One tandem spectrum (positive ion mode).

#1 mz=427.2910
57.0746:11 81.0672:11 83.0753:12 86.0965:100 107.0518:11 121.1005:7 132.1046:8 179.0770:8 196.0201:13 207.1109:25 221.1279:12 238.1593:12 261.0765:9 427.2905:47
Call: Small ions: 86.0965 C5H12N+. Elutes at 2.3 min.

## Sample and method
Source: Antarctic bacteria
Acquired on: Agilent QTOF
Run details: medium: ISP2; treatment: sodium nitroprusside (SNP)
Title: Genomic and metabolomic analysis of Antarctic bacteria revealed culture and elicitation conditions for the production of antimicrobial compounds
